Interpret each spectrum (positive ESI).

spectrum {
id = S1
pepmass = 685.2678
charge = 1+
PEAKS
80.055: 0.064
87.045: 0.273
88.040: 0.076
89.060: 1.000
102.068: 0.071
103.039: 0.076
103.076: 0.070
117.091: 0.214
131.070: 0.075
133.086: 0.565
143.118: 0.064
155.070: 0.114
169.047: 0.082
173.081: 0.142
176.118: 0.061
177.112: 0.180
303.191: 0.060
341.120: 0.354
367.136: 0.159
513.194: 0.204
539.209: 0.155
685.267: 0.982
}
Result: Ion C30H46NaO16+, likely [M+Na]+ of C30H46O16; structure open. Likely class: Carboxylic acids and derivatives. Another ion of the same compound would help confirm this. Confidence 0.85. Elutes at 258 s.
Peak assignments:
- 87.045: C4H7O2+
- 89.060: C4H9O2+
- 103.039: C4H7O3+
- 103.076: C5H11O2+
- 117.091: C6H13O2+
- 131.070: C6H11O3+
- 155.070: C8H11O3+
- 169.047: C6H10NaO4+
- 173.081: C8H13O4+
- 177.112: C8H17O4+
- 341.120: C14H22NaO8+
- 367.136: C16H24NaO8+
- 513.194: C22H34NaO12+
- 539.209: C24H36NaO12+
- 685.267: precursor

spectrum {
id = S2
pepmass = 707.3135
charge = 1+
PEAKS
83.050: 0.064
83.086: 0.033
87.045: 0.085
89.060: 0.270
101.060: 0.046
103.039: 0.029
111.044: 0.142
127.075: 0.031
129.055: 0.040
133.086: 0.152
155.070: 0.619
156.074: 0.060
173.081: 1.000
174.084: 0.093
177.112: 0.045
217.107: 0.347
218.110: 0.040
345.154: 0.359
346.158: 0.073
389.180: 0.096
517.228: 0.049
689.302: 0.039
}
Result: Ion C32H51O17+, likely [M+H]+ of C32H50O17; structure open. Another ion of the same compound would help confirm this. Confidence 0.78. Elutes at 258 s.
Peak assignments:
- 83.050: C5H7O+
- 87.045: C4H7O2+
- 89.060: C4H9O2+
- 101.060: C5H9O2+
- 111.044: C6H7O2+
- 129.055: C6H9O3+
- 155.070: C8H11O3+
- 173.081: C8H13O4+
- 177.112: C8H17O4+
- 217.107: C10H17O5+
- 345.154: C16H25O8+
- 389.180: C18H29O9+
- 517.228: C24H37O12+

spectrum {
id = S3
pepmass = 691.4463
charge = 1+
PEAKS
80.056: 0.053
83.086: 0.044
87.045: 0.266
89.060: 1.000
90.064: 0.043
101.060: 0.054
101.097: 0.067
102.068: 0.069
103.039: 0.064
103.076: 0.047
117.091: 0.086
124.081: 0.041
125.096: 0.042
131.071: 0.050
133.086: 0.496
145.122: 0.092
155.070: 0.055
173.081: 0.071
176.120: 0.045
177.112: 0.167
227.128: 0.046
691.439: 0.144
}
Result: Best ion formula, uncertain: C32H67O15+. Confidence 0.72. Elutes at 260 s.
Peak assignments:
- 83.086: C6H11+
- 87.045: C4H7O2+
- 89.060: C4H9O2+
- 101.060: C5H9O2+
- 101.097: C6H13O+
- 103.039: C4H7O3+
- 103.076: C5H11O2+
- 117.091: C6H13O2+
- 125.096: C8H13O+
- 131.071: C6H11O3+
- 145.122: C8H17O2+
- 155.070: C8H11O3+
- 173.081: C8H13O4+
- 177.112: C8H17O4+
- 227.128: C12H19O4+

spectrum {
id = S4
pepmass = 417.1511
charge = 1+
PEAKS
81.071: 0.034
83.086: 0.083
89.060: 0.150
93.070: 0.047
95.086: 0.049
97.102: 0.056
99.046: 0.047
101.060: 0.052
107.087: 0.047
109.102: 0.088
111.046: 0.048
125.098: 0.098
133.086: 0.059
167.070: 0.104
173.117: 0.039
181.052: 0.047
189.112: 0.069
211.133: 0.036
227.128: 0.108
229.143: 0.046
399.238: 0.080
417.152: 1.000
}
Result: Ion C20H26NaO8+, likely [M+Na]+ of C20H26O8; structure open. Confidence 0.83. Elutes at 263 s.
Peak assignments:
- 83.086: C6H11+
- 89.060: C4H9O2+
- 93.070: C7H9+
- 95.086: C7H11+
- 97.102: C7H13+
- 101.060: C5H9O2+
- 109.102: C8H13+
- 167.070: C9H11O3+
- 173.117: C9H17O3+
- 189.112: C9H17O4+
- 211.133: C12H19O3+
- 227.128: C12H19O4+
- 229.143: C12H21O4+
- 417.152: precursor

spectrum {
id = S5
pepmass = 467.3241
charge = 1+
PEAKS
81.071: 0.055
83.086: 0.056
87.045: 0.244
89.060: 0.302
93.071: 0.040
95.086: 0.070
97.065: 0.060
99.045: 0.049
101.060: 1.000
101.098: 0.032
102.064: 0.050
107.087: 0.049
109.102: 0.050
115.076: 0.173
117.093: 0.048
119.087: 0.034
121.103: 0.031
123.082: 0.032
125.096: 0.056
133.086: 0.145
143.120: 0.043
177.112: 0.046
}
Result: Fragments with one fitting formula: 125.096 C8H13O+, 115.076 C6H11O2+, 101.060 C5H9O2+, 97.065 C6H9O+, 95.086 C7H11+, 89.060 C4H9O2+, 87.045 C4H7O2+, 83.086 C6H11+, 81.071 C6H9+. Possible markers: 89.060 (polyethylene glycol unit). Elutes at 267 s.

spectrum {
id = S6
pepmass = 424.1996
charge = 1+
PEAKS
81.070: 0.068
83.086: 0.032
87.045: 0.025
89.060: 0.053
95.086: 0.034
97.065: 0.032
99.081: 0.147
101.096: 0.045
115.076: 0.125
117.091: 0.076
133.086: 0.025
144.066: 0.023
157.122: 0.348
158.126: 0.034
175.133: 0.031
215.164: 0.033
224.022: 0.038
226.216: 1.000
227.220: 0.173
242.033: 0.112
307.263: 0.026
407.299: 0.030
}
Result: Ion C18H34NO8S+, likely [M+H]+ of C18H33NO8S; structure open. Confidence 0.76. Elutes at 272 s.
Possible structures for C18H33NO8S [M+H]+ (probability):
- 4-[2-(dodecanoylamino)ethoxy]-4-oxo-3-sulfobutanoic acid, CCCCCCCCCCCC(=O)NCCOC(=O)C(CC(=O)O)S(=O)(=O)O, p=18%
- 4-[2-(dodecanoylamino)ethoxy]-4-oxo-2-sulfobutanoic acid, CCCCCCCCCCCC(=O)NCCOC(=O)CC(C(=O)O)S(=O)(=O)O, p=10%
- other, p=72%
Peak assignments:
- 81.070: C6H9+
- 89.060: C4H9O2+
- 99.081: C6H11O+
- 101.096: C6H13O+
- 115.076: C6H11O2+
- 117.091: C6H13O2+
- 157.122: C9H17O2+
- 226.216: C14H28NO+
- 242.033: C6H12NO7S+

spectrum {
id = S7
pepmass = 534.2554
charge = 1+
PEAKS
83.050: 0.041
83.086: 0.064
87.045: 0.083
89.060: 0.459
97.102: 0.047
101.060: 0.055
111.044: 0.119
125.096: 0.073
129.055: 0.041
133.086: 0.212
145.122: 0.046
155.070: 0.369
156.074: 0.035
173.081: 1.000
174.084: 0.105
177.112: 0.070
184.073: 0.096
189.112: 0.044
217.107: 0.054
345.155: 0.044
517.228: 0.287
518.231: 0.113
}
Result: Ion C24H40NO12+, likely [M+NH4]+ of C24H36O12; structure open. Confidence 0.84. Elutes at 273 s.
Possible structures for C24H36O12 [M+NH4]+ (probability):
- O=C1CCCCC(=O)OCCOC(=O)CCCCC(=O)OCCOC(=O)CCCCC(=O)OCCO1 (in silico), p=22%
- other, p=78%
Peak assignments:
- 83.050: C5H7O+
- 83.086: C6H11+
- 87.045: C4H7O2+
- 89.060: C4H9O2+
- 97.102: C7H13+
- 101.060: C5H9O2+
- 111.044: C6H7O2+
- 125.096: C8H13O+
- 129.055: C6H9O3+
- 145.122: C8H17O2+
- 155.070: C8H11O3+
- 173.081: C8H13O4+
- 177.112: C8H17O4+
- 189.112: C9H17O4+
- 217.107: C10H17O5+
- 345.155: C16H25O8+
- 517.228: C24H37O12+ loss of NH3

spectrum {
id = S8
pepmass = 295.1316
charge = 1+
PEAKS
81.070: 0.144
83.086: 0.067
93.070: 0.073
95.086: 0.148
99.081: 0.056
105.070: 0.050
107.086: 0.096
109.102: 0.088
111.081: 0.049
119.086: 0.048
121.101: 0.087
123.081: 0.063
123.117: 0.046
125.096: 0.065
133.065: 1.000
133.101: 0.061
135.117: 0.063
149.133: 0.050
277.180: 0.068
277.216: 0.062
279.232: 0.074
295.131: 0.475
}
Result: Fragments with one fitting formula: 149.133 C11H17+, 135.117 C10H15+, 125.096 C8H13O+, 123.081 C8H11O+, 121.101 C9H13+, 109.102 C8H13+, 107.086 C8H11+, 99.081 C6H11O+, 95.086 C7H11+, 93.070 C7H9+, 83.086 C6H11+, 81.070 C6H9+. Tentative formulas, best first: C19H19O3+ (87% of fragment height). Elutes at 276 s.

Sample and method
Listed for the study as a whole: Homo sapiens, environmental samples
Instrument: Orbitrap (Q-Exactive)
Study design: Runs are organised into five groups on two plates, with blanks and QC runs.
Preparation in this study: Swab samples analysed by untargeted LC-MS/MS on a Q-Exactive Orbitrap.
Sample: material: swab
